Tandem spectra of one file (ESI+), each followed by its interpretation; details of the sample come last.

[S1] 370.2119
mz[86.095]=144 <C5H12N+> / mz[160.049]=162 <C8H6N3O+> / mz[178.061]=527 <C8H8N3O2+> / mz[183.150]=156 <C10H19N2O+> / mz[206.056]=428 <C9H8N3O3+> / mz[229.156]=423 / mz[230.160]=91 / mz[273.136]=999 / mz[274.141]=93 / mz[301.129]=663
Annotation?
Best ion formula, uncertain: C21H28N3O3+. Another ion of the same compound would help confirm this. Confidence 0.58. Elutes at 3.4 min.

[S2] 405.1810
mz[242.101]=159 / mz[269.109]=159 <C19H13N2+> / mz[327.143]=163 / mz[341.170]=208 / mz[359.172]=553 <C23H23N2O2+ loss of CH2O2> / mz[386.110]=174 / mz[387.167]=545 <C24H23N2O3+ loss of H2O> / mz[388.164]=155 / mz[403.175]=254 / mz[405.184]=999 <C24H25N2O4+ precursor>
Identity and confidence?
Best ion formula, uncertain: C24H25N2O4+. Confidence 0.54. Elutes at 3.5 min.

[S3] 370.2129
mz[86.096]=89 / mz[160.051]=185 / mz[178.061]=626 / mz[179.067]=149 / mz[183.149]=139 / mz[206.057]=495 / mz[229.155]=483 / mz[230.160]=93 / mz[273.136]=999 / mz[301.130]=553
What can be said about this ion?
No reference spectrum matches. Tentative formulas, best first: C21H28N3O3+ (score 0.56, explains 74%). Top candidate: [M+H]+ of C21H27N3O3. Assuming C21H28N3O3+: assigned ions: 273.136 C19H17N2+, 229.155 C11H21N2O3+, 206.057 C9H8N3O3+, 183.149 C10H19N2O+, 178.061 C8H8N3O2+, 86.096 C5H12N+. Elutes at 3.4 min.

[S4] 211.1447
mz[86.095]=108 <C5H12N+> / mz[98.060]=65 <C5H8NO+> / mz[155.155]=22 <C9H19N2+ loss of C2O2> / mz[165.140]=21 / mz[180.092]=23 / mz[182.093]=36 / mz[183.148]=75 <C10H19N2O+ loss of CO> / mz[194.102]=21 / mz[209.166]=35 / mz[211.145]=999 <C11H19N2O2+ precursor>
Identity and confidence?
Best ion formula, uncertain: C11H19N2O2+. Confidence 0.79. Elutes at 3.3 min.
Chance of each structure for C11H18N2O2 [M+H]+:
  0.07 Cyclo(proline-leucine), CC(C)CC1NC(=O)C2CCCN2C1=O
  0.07 CCCCC1NC(=O)C2CCCN2C1=O
  0.86 other

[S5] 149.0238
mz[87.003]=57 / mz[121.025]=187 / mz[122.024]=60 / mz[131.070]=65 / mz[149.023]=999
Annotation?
Best ion formula, uncertain: C8H5O3+. This scan alone may not settle the call. Elutes at 3.6 min.

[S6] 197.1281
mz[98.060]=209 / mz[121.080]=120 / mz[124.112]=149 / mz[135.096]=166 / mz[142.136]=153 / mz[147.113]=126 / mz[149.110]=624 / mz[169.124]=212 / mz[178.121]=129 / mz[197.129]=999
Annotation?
Best ion formula, uncertain: C10H17N2O2+. This scan alone may not settle the call. Elutes at 3.1 min.

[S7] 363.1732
mz[182.097]=100 <C13H12N+> / mz[225.103]=79 <C14H13N2O+> / mz[233.109]=100 <C16H13N2+> / mz[251.109]=113 / mz[303.149]=138 <C20H19N2O+ loss of C2H4O2> / mz[317.163]=149 <C21H21N2O+ loss of CH2O2> / mz[345.158]=324 <C22H21N2O2+ loss of H2O> / mz[346.170]=89 / mz[361.162]=82 / mz[363.172]=999 <C22H23N2O3+ precursor>
Which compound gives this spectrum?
Best ion formula, uncertain: C22H23N2O3+. Confidence 0.60. Elutes at 3.4 min.

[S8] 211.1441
mz[86.097]=312 <C5H12N+> / mz[98.059]=217 <C5H8NO+> / mz[114.092]=105 <C6H12NO+ loss of C5H7NO> / mz[122.085]=200 / mz[135.093]=61 <C8H11N2+ loss of C3H8O2> / mz[148.043]=63 / mz[148.078]=72 / mz[154.075]=105 / mz[183.145]=130 / mz[211.143]=999 <C11H19N2O2+ precursor>
Annotation?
[M+H]+ of C11H18N2O2; a weak lead is Cyclo(proline-leucine), CC(C)CC1NC(=O)C2CCCN2C1=O or something close to it. Class: Carboxylic acids and derivatives. Confidence 0.67. Elutes at 3.6 min.
Chance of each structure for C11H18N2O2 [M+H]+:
  0.44 Cyclo(proline-leucine), CC(C)CC1NC(=O)C2CCCN2C1=O
  0.56 other

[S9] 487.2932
mz[132.081]=387 <C9H10N+> / mz[188.145]=534 / mz[215.140]=999 <C10H19N2O3+> / mz[229.138]=166 / mz[229.155]=194 <C11H21N2O3+> / mz[273.158]=393 / mz[274.162]=169 / mz[374.209]=429 / mz[375.211]=182 / mz[487.293]=311 <C26H39N4O5+ precursor>
Which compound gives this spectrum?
Likely formula C26H38N4O5 ([M+H]+, ion C26H39N4O5+). Confidence 0.73. Elutes at 3.0 min.

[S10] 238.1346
mz[117.057]=56 / mz[120.039]=52 / mz[121.076]=421 <C7H9N2+> / mz[122.082]=56 / mz[130.066]=156 <C9H8N+> / mz[135.091]=46 <C8H11N2+> / mz[139.086]=57 / mz[188.067]=45 / mz[223.073]=51 / mz[238.134]=999 <C15H16N3+ precursor>
What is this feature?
Best ion formula, uncertain: C15H16N3+. Confidence 0.66. Elutes at 3.2 min.
Chance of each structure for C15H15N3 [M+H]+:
  0.23 2,7-dimethylacridine-3,6-diamine, Cc1cc2cc3cc(C)c(N)cc3nc2cc1N
  0.04 6-[2-(1H-indol-6-yl)ethyl]pyridin-2-amine, Nc1cccc(CCc2ccc3cc[nH]c3c2)n1
  0.73 other

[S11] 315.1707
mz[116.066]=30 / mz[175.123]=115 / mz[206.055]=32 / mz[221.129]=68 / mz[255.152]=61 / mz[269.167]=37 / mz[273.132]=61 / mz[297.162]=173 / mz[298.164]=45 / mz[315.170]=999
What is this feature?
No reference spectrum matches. Tentative formulas, best first: C15H27N2O3S+ (score 0.11, explains 62%). Precursor loses CH2O2 to 269.167. Elutes at 3.2 min.

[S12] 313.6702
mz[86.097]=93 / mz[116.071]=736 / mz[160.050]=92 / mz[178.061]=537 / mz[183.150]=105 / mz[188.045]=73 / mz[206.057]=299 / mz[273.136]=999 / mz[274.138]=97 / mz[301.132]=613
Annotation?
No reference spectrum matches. No confident formula. By mass alone: 86.097 C5H12N+. Elutes at 3.2 min.

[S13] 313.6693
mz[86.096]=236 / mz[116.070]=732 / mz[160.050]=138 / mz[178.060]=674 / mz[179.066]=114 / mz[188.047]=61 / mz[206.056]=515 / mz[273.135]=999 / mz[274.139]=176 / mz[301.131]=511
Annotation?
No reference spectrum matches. No confident formula. By mass alone: 86.096 C5H12N+. Possible markers: 86.096 (leucine or isoleucine immonium). Elutes at 3.1 min.

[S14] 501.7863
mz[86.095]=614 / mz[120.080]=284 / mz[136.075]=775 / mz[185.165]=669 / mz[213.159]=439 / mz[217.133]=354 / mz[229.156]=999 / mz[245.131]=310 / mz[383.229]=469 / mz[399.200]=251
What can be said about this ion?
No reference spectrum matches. No confident formula. By mass alone: 86.095 C5H12N+. Possible markers: 86.095 (leucine or isoleucine immonium). Elutes at 2.9 min.

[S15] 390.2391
mz[117.068]=80 <C9H9+> / mz[120.081]=171 <C8H10N+> / mz[132.082]=343 <C9H10N+> / mz[188.145]=999 <C13H18N+> / mz[189.146]=94 / mz[232.100]=108 / mz[245.166]=274 <C15H21N2O+> / mz[273.162]=337 <C16H21N2O2+> / mz[277.156]=948 / mz[390.240]=503 <C21H32N3O4+ precursor>
What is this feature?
Best ion formula, uncertain: C21H32N3O4+. Confidence 0.78. Elutes at 3.1 min.

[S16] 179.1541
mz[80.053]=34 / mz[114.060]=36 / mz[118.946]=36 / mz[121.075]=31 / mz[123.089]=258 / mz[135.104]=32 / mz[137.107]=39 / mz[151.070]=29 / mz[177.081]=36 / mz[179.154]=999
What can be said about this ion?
The ion is C11H19N2+. This scan alone may not settle the call. Elutes at 3.6 min.

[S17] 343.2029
mz[147.091]=197 <C9H11N2+> / mz[148.097]=47 / mz[163.082]=53 / mz[175.085]=94 <C10H11N2O+> / mz[225.102]=49 <C14H13N2O+> / mz[241.134]=76 <C15H17N2O+> / mz[249.161]=98 / mz[297.198]=82 <C19H25N2O+ loss of CH2O2> / mz[325.191]=135 <C20H25N2O2+ loss of H2O> / mz[343.202]=999 <C20H27N2O3+ precursor>
Annotation?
Best ion formula, uncertain: C20H27N2O3+. This scan alone may not settle the call. Confidence 0.73. Elutes at 3.6 min.
Chance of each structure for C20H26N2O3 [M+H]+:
  0.11 CC(C)(C)n1nc(COc2ccccc2)c2c1CCCC2CC(=O)O
  0.89 other

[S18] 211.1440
mz[86.096]=63 <C5H12N+> / mz[98.058]=65 <C5H8NO+> / mz[114.091]=62 <C6H12NO+ loss of C5H7NO> / mz[120.076]=51 / mz[138.128]=139 <C9H16N+ loss of C2H3NO2> / mz[153.064]=54 <C7H9N2O2+ loss of C4H10> / mz[155.163]=71 / mz[183.148]=63 <C10H19N2O+ loss of CO> / mz[187.006]=60 / mz[211.144]=999 <C11H19N2O2+ precursor>
What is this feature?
[M+H]+ of C11H18N2O2; a weak lead is Cyclo(proline-leucine), CC(C)CC1NC(=O)C2CCCN2C1=O or something close to it. Confidence 0.67. Elutes at 3.3 min.
Chance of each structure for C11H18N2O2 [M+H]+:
  0.44 Cyclo(proline-leucine), CC(C)CC1NC(=O)C2CCCN2C1=O
  0.06 CCCCC1NC(=O)C2CCCN2C1=O
  0.50 other

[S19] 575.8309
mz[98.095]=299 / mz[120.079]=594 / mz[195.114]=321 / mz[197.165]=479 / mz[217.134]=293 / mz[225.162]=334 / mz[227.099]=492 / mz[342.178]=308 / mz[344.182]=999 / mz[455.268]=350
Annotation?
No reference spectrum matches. No confident formula. By mass alone: 98.095 C6H12N+. Elutes at 3.1 min.

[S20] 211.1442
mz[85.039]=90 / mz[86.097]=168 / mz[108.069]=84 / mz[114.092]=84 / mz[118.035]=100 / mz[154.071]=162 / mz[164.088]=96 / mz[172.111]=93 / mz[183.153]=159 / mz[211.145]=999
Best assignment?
[M+H]+ of C11H18N2O2; a weak lead is Cyclo(proline-leucine), CC(C)CC1NC(=O)C2CCCN2C1=O or something close to it. Elutes at 3.2 min.

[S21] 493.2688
mz[194.119]=999 <C11H16NO2+> / mz[195.124]=135 / mz[223.146]=579 / mz[251.139]=101 <C13H19N2O3+> / mz[269.152]=127 <C18H21O2+> / mz[279.135]=613 <C14H19N2O4+> / mz[348.195]=208 <C23H26NO2+> / mz[376.191]=196 / mz[447.264]=110 <C23H35N4O5+ loss of CH2O2> / mz[493.265]=118 <C24H37N4O7+ precursor>
Which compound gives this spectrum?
Likely formula C24H36N4O7 ([M+H]+, ion C24H37N4O7+). Confidence 0.87. Elutes at 3.1 min.

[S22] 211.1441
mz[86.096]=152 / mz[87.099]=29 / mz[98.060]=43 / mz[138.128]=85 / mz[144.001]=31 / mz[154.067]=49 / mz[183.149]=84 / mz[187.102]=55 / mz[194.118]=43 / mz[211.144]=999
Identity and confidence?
[M+H]+ of C11H18N2O2; a weak lead is Cyclo(proline-leucine), CC(C)CC1NC(=O)C2CCCN2C1=O or something close to it. Elutes at 3.7 min.

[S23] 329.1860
mz[94.029]=73 <C5H4NO+> / mz[98.985]=47 / mz[136.057]=57 / mz[148.074]=999 <C9H10NO+> / mz[208.096]=628 <C11H14NO3+> / mz[209.103]=59 / mz[285.195]=52 <C18H25N2O+ loss of CO2> / mz[311.163]=61 / mz[327.149]=61 / mz[329.186]=576 <C19H25N2O3+ precursor>
Identity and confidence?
Best ion formula, uncertain: C19H25N2O3+. Confidence 0.67. Elutes at 3.6 min.

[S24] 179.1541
mz[122.082]=153 / mz[123.091]=521 <C7H11N2+ loss of C4H8> / mz[135.091]=79 <C8H11N2+ loss of C3H8> / mz[137.106]=60 <C8H13N2+ loss of C3H6> / mz[153.142]=57 / mz[154.057]=49 / mz[163.063]=55 / mz[163.114]=45 / mz[164.078]=55 / mz[179.154]=999 <C11H19N2+ precursor>
Annotation?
Likely formula C11H18N2 ([M+H]+, ion C11H19N2+). Confidence 0.89. Elutes at 3.7 min.
Chance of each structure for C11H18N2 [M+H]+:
  0.37 Cc1cnc(C)c(CCC(C)C)n1
  0.13 2,3-dimethyl-5-(2-methylbutyl)pyrazine, CCC(C)Cc1cnc(C)c(C)n1
  0.07 5-Isopentyl-2,3-dimethylpyrazine, Cc1ncc(CCC(C)C)nc1C
  0.06 3,5-dimethyl-2-(3-methylbutyl)pyrazine, Cc1cnc(CCC(C)C)c(C)n1
  0.06 2,5-Dimethyl-3-(2-methylbutyl)pyrazine, CCC(C)Cc1nc(C)cnc1C
  0.31 other

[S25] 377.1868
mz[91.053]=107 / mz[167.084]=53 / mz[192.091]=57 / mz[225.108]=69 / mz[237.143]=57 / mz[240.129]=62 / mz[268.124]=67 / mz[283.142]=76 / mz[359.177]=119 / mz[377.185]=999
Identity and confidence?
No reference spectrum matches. No confident formula. Precursor loses H2O to 359.177. Elutes at 3.5 min.

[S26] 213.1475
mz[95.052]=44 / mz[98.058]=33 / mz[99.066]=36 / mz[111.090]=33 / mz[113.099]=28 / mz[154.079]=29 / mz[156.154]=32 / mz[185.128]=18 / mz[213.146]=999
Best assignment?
Best ion formula, uncertain: C10H22NaO3+. Another ion of the same compound would help confirm this. Elutes at 3.1 min.

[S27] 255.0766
mz[128.052]=103 / mz[139.077]=89 / mz[154.065]=122 <C11H8N+> / mz[155.050]=95 <C11H7O+> / mz[167.116]=84 / mz[181.076]=999 <C12H9N2+ loss of C2H2O3> / mz[182.078]=127 / mz[209.073]=254 / mz[227.080]=978 <C13H11N2O2+ loss of CO> / mz[255.078]=856 <C14H11N2O3+ precursor>
What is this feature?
Likely formula C14H10N2O3 ([M+H]+, ion C14H11N2O3+). Confidence 0.89. Elutes at 3.2 min.

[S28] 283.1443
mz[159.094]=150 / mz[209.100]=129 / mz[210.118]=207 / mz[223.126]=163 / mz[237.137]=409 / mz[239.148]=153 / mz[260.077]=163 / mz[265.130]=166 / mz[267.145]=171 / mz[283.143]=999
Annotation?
Likely formula C17H18N2O2 ([M+H]+, ion C17H19N2O2+). Elutes at 3.5 min.

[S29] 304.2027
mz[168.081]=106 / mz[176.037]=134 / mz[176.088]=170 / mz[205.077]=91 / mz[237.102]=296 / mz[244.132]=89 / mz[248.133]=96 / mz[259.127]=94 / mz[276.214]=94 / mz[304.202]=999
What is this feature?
Best ion formula, uncertain: C17H26N3O2+. This scan alone may not settle the call. Elutes at 3.6 min.

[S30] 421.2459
mz[116.069]=36 / mz[151.123]=482 <C9H15N2+> / mz[152.127]=58 / mz[179.118]=100 <C10H15N2O+> / mz[207.114]=999 <C11H15N2O2+> / mz[208.116]=110 / mz[215.139]=926 <C10H19N2O3+> / mz[216.142]=40
What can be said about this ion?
Likely formula C21H32N4O5 ([M+H]+, ion C21H33N4O5+). Class: Carboxylic acids and derivatives. Confidence 0.84. Elutes at 2.9 min.

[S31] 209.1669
mz[98.060]=72 <C5H8NO+> / mz[122.082]=52 / mz[123.091]=220 <C7H11N2+ loss of C5H10O> / mz[134.088]=146 / mz[135.093]=134 <C8H11N2+ loss of C4H10O> / mz[153.103]=271 <C8H13N2O+ loss of C4H8> / mz[180.161]=55 / mz[191.134]=58 / mz[191.154]=145 <C12H19N2+ loss of H2O> / mz[209.165]=999 <C12H21N2O+ precursor>
Which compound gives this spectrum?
Likely formula C12H20N2O ([M+H]+, ion C12H21N2O+). This scan alone may not settle the call. Confidence 0.89. Elutes at 3.1 min.
Chance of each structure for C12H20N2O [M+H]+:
  0.09 [4-[butyl(methyl)amino]-6-methyl-3-pyridinyl]methanol, CCCCN(C)c1cc(C)ncc1CO
  0.09 Cc1cc(N(C)CC(C)C)c(CO)cn1
  0.82 other

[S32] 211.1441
mz[86.096]=170 <C5H12N+> / mz[114.086]=34 / mz[122.081]=28 / mz[127.089]=51 / mz[128.092]=32 / mz[138.127]=59 <C9H16N+ loss of C2H3NO2> / mz[154.074]=131 / mz[172.107]=28 / mz[183.163]=37 / mz[211.143]=999 <C11H19N2O2+ precursor>
Which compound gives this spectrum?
Likely formula C11H18N2O2 ([M+H]+, ion C11H19N2O2+). Confidence 0.81. Elutes at 3.7 min.
Chance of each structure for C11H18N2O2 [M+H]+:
  0.44 Cyclo(proline-leucine), CC(C)CC1NC(=O)C2CCCN2C1=O
  0.11 CCCCC1NC(=O)C2CCCN2C1=O
  0.45 other

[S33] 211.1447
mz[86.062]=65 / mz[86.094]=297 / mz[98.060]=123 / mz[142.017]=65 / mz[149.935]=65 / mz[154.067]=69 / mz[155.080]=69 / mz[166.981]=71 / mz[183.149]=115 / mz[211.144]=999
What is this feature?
Best ion formula, uncertain: C11H19N2O2+. Elutes at 3.6 min.

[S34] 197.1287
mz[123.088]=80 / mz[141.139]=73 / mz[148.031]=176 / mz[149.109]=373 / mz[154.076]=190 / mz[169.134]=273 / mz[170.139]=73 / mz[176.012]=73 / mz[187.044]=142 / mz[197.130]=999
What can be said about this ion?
Best ion formula, uncertain: C10H17N2O2+. This scan alone may not settle the call. Elutes at 3.1 min.

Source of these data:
Organism or sample type: Klebsiella michiganensis
Acquired on: maXis 4G
Study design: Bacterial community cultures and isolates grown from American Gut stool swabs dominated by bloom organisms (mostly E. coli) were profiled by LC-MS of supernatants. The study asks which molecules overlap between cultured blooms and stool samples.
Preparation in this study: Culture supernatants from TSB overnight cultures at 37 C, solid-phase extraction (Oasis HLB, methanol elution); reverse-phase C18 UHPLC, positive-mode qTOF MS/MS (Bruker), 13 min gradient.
Material: culture supernatant
Extract: solid-phase extraction, methanol eluate
Medium: tryptic soy broth
Title: AMG Bloom Attack
